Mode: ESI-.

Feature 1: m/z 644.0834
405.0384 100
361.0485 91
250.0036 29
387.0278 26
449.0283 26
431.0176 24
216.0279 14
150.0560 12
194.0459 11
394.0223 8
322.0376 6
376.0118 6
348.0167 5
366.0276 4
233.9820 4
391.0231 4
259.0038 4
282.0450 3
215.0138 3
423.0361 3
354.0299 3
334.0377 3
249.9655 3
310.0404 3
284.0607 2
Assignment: Candidate ion formulas, none certain: C28H23NO15P- (100% of fragment height). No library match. Energy setting: 40.

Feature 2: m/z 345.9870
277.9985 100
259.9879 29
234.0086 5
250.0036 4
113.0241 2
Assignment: Candidate ion formulas, none certain: C11H8NO10S- (96% of fragment height). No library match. Energy setting: 25.

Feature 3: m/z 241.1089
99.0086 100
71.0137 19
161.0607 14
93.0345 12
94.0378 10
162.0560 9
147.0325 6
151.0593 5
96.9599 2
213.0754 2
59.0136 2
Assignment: C12H17O5-; most likely C12H18O5 as [M-H]-. No structure assigned. Energy setting: 40.

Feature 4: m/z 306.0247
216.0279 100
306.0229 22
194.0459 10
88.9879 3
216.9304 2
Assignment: Candidate ion formulas, none certain: C13H8NO8- (76% of fragment height). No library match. Energy setting: 10.

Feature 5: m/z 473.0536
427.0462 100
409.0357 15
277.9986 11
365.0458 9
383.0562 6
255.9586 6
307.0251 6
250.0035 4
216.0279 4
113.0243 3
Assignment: Precursor loses CH2O2 to 427.0462, CH2O2 + H2O to 409.0357. Candidate ion formulas, none certain: C13H17N2O17- (100% of fragment height); C17H17N2O12S- (100% of fragment height). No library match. Energy setting: 25.

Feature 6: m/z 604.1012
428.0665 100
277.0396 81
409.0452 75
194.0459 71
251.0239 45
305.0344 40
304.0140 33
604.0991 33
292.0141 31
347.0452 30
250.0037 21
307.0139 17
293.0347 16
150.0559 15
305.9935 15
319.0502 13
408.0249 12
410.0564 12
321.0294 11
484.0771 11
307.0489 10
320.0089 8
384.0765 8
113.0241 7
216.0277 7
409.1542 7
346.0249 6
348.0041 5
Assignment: Precursor loses C6H8O6 to 428.0665. Low-mass fragments fit 113.0241 C5H5O3-. Candidate ion formulas, none certain: C19H26NO21- (100% of fragment height). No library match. Energy setting: 30.

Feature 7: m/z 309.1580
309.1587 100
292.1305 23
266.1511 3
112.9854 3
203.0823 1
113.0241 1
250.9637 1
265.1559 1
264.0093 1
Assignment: Precursor loses NH3 to 292.1305, HNCO to 266.1511. C14H21N4O4-; most likely C14H22N4O4 as [M-H]-. No structure assigned. This scan alone may not settle the call. Energy setting: 10.

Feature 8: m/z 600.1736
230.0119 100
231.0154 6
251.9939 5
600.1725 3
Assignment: Candidate ion formulas, none certain: C33H30NO8S- (100% of fragment height). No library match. Energy setting: 25.

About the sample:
Species named by the depositors: Homo sapiens
Title: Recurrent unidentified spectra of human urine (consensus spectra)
